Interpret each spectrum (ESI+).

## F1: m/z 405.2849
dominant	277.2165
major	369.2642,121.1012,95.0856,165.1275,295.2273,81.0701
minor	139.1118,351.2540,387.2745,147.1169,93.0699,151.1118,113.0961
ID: A weak lead: MG 18:1;O3, C21H40O7, [M+H]+. Retention time: 8.4 min.
Peak assignments: 81.0701 C6H9+ | 93.0699 C7H9+ | 95.0856 C7H11+ | 113.0961 C7H13O+ | 121.1012 C9H13+ | 139.1118 C9H15O+ | 147.1169 C11H15+ | 151.1118 C10H15O+ | 165.1275 C11H17O+ | 277.2165 C18H29O2+ | 295.2273 C18H31O3+ | 351.2540 C21H35O4+ | 369.2642 C21H37O5+ | 387.2745 C21H39O6+

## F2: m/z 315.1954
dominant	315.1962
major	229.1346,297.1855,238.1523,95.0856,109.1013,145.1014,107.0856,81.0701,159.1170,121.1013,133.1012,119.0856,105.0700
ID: Composition C20H27O3+; not identified further. Retention time: 8.5 min.
Peak assignments: 81.0701 C6H9+ | 95.0856 C7H11+ | 105.0700 C8H9+ | 107.0856 C8H11+ | 109.1013 C8H13+ | 119.0856 C9H11+ | 121.1013 C9H13+ | 133.1012 C10H13+ | 145.1014 C11H13+ | 159.1170 C12H15+ | 297.1855 C20H25O2+ | 315.1962 C20H27O3+ precursor

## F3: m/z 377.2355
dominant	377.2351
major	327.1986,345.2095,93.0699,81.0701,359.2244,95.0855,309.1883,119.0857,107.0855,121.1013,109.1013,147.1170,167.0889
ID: Tentative composition C19H37O5S+. This spectrum alone may not be enough to confirm it. Retention time: 8.5 min.
Peak assignments: 81.0701 C6H9+ | 93.0699 C7H9+ | 95.0855 C7H11+ | 107.0855 C8H11+ | 109.1013 C8H13+ | 119.0857 C9H11+ | 121.1013 C9H13+ | 147.1170 C11H15+ | 167.0889 C10H15S+ | 309.1883 C18H29O2S+ | 327.1986 C18H31O3S+ | 345.2095 C18H33O4S+ | 359.2244 C19H35O4S+ | 377.2351 C19H37O5S+ precursor

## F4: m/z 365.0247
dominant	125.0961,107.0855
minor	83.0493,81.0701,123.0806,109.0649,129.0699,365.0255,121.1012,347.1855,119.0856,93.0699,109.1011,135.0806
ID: Low-mass fragments fit 135.0806 C9H11O+, 129.0699 C10H9+, 125.0961 C8H13O+, 123.0806 C8H11O+, 121.1012 C9H13+, 119.0856 C9H11+, 109.1011 C8H13+, 109.0649 C7H9O+, 107.0855 C8H11+, 93.0699 C7H9+, 83.0493 C5H7O+, 81.0701 C6H9+. Candidate ion formulas, none certain: C17H14ClO5S+ (96% of fragment height). Retention time: 8.6 min.

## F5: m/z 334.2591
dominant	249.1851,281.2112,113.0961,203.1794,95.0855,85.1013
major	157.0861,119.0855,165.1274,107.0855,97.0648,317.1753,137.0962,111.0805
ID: Likely formula C17H32O5 ([M+NH4]+, ion C17H36NO5+). Retention time: 8.6 min.
Peak assignments: 85.1013 C6H13+ | 95.0855 C7H11+ | 97.0648 C6H9O+ | 107.0855 C8H11+ | 111.0805 C7H11O+ | 113.0961 C7H13O+ | 119.0855 C9H11+ | 137.0962 C9H13O+ | 157.0861 C8H13O3+ | 165.1274 C11H17O+ | 203.1794 C15H23+ | 249.1851 C16H25O2+ | 281.2112 C17H29O3+

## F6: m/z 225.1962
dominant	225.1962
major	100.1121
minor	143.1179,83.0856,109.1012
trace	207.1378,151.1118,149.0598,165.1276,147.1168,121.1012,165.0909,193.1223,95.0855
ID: Likely Dicyclohexylurea, O=C(NC1CCCCC1)NC1CCCCC1 (C13H24N2O, [M+H]+). Class: Organic carbonic acids and derivatives. Retention time: 8.6 min.
Ranked candidates for C13H24N2O [M+H]+: Dicyclohexylurea, O=C(NC1CCCCC1)NC1CCCCC1, p=0.71 | something else, p=0.29
Peak assignments: 83.0856 C6H11+ from *C1CCCCC1 | 95.0855 C7H11+ | 100.1121 C6H14N+ from *NC1CCCCC1 | 109.1012 C8H13+ | 121.1012 C9H13+ | 143.1179 C7H15N2O+ from *NC(=O)NC1CCCCC1 | 147.1168 C11H15+ | 151.1118 C10H15O+ | 165.1276 C11H17O+ | 225.1962 C13H25N2O+ precursor

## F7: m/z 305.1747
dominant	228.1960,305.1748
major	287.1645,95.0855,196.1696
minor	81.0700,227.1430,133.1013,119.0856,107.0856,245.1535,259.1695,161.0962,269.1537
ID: Composition C18H25O4+; not identified further. Retention time: 8.6 min.
Peak assignments: 81.0700 C6H9+ | 95.0855 C7H11+ | 107.0856 C8H11+ | 119.0856 C9H11+ | 133.1013 C10H13+ | 161.0962 C11H13O+ | 227.1430 C16H19O+ | 245.1535 C16H21O2+ | 259.1695 C17H23O2+ | 269.1537 C18H21O2+ | 287.1645 C18H23O3+ | 305.1748 C18H25O4+ precursor

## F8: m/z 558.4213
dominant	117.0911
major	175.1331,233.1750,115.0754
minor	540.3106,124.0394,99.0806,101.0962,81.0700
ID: Tentatively PPG (9), CC(O)COC(C)COC(C)COC(C)COC(C)COC(C)COC(C)COC(C)COC(C)CO (C27H56O10, [M+NH4]+). Class: Organooxygen compounds. Retention time: 8.7 min.
Ranked candidates for C27H56O10 [M+NH4]+: PPG (9), CC(O)COC(C)COC(C)COC(C)COC(C)COC(C)COC(C)COC(C)COC(C)CO, p=0.65 | something else, p=0.35
Peak assignments: 81.0700 C6H9+ | 99.0806 C6H11O+ | 101.0962 C6H13O+ | 115.0754 C6H11O2+ | 117.0911 C6H13O2+ | 175.1331 C9H19O3+ | 233.1750 C12H25O4+

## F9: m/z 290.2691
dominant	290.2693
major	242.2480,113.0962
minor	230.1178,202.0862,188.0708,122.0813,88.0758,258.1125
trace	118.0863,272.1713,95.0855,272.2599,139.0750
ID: Likely formula C16H35NO3 ([M+H]+, ion C16H36NO3+). Retention time: 8.7 min.
Ranked candidates for C16H32O3 [M+NH4]+: 16-hydroxypalmitic acid, O=C(O)CCCCCCCCCCCCCCCO, p=0.10 | something else, p=0.90
Peak assignments: 88.0758 C4H10NO+ | 95.0855 C7H11+ | 113.0962 C7H13O+ | 118.0863 C5H12NO2+ | 122.0813 C4H12NO3+ | 242.2480 C15H32NO+ | 290.2693 C16H36NO3+ precursor

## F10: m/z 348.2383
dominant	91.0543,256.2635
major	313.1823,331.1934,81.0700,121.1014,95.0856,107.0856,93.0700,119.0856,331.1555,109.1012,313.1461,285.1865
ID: Composition C17H34NO6+; not identified further. A better scan would help confirm this. Retention time: 8.7 min.
Peak assignments: 81.0700 C6H9+ | 91.0543 C7H7+ | 93.0700 C7H9+ | 95.0856 C7H11+ | 107.0856 C8H11+ | 109.1012 C8H13+ | 119.0856 C9H11+ | 121.1014 C9H13+

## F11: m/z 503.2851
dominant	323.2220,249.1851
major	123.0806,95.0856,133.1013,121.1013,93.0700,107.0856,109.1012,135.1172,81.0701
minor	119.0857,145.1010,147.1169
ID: Likely formula C25H42O10 ([M+H]+, ion C25H43O10+). Retention time: 8.7 min.
Peak assignments: 81.0701 C6H9+ | 93.0700 C7H9+ | 95.0856 C7H11+ | 107.0856 C8H11+ | 109.1012 C8H13+ | 119.0857 C9H11+ | 121.1013 C9H13+ | 123.0806 C8H11O+ | 133.1013 C10H13+ | 135.1172 C10H15+ | 145.1010 C11H13+ | 147.1169 C11H15+ | 249.1851 C16H25O2+ | 323.2220 C19H31O4+

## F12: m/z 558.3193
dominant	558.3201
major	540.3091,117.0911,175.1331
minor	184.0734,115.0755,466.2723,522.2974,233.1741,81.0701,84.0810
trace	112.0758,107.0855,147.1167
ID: Mass differences fit H2O to 540.3091, 2 H2O to 522.2974. Candidate ion formulas, none certain: C28H49NO8P+ (100% of fragment height); C33H45NNaO5+ (100% of fragment height). Top candidate: [M+H]+ of C28H48NO8P. Assuming C28H49NO8P+: assigned ions: 540.3091 C28H47NO7P+, 522.2974 C28H45NO6P+, 466.2723 C25H41NO5P+, 233.1741 C12H25O4+, 184.0734 C5H15NO4P+, 175.1331 C9H19O3+, 147.1167 C11H15+, 117.0911 C6H13O2+, 115.0755 C6H11O2+, 112.0758 C6H10NO+, 107.0855 C8H11+, 84.0810 C5H10N+, 81.0701 C6H9+. Retention time: 8.7 min.

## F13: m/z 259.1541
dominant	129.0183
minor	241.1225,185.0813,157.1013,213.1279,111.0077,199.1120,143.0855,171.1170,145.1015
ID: Likely formula C13H22O5 ([M+H]+, ion C13H23O5+). Retention time: 8.7 min.
Ranked candidates for C13H22O5 [M+H]+: dibutyl 2-acetylpropanedioate, CCCCOC(=O)C(C(C)=O)C(=O)OCCCC, p=0.06 | dibutyl 3-oxopentanedioate, CCCCOC(=O)CC(=O)CC(=O)OCCCC, p=0.04 | something else, p=0.90
Peak assignments: 111.0077 C5H3O3+ | 129.0183 C5H5O4+ | 143.0855 C11H11+ | 145.1015 C11H13+ | 157.1013 C12H13+ | 185.0813 C9H13O4+

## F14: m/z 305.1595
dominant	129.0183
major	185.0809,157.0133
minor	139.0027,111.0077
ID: Tentatively 5-butoxy-3-butoxycarbonyl-3-hydroxy-5-oxopentanoic acid, CCCCOC(=O)CC(O)(CC(=O)O)C(=O)OCCCC or a related isomer (C14H24O7, [M+H]+). Class: Carboxylic acids and derivatives. Retention time: 8.7 min.
Ranked candidates for C14H24O7 [M+H]+: 5-butoxy-3-butoxycarbonyl-3-hydroxy-5-oxopentanoic acid, CCCCOC(=O)CC(O)(CC(=O)O)C(=O)OCCCC, p=0.31 | 1,3-Dibutyl citrate, CCCCOC(=O)CC(O)(CC(=O)OCCCC)C(=O)O, p=0.22 | CCCCOC(=O)CC(O)(CC(=O)OCC)C(=O)OCC, p=0.03 | something else, p=0.44
Peak assignments: 111.0077 C5H3O3+ | 129.0183 C5H5O4+ | 157.0133 C6H5O5+ | 185.0809 C9H13O4+

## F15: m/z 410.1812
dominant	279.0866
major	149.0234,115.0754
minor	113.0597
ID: Likely formula C20H24O8 ([M+NH4]+, ion C20H28NO8+). Retention time: 8.8 min.
Peak assignments: 113.0597 C6H9O2+ | 115.0754 C6H11O2+ | 149.0234 C8H5O3+ | 279.0866 C14H15O6+

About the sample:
Source given for the study: environmental samples
Mass spectrometer: Q Exactive
Preparation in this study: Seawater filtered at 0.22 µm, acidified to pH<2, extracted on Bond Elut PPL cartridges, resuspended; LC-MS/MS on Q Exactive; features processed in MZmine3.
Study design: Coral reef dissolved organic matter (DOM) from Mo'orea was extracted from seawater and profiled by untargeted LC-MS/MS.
Setting: coral reef, Mo'orea
Method: Q Exactive LC-MS/MS, PPL extract
Material: seawater DOM (PPL extract)
Study: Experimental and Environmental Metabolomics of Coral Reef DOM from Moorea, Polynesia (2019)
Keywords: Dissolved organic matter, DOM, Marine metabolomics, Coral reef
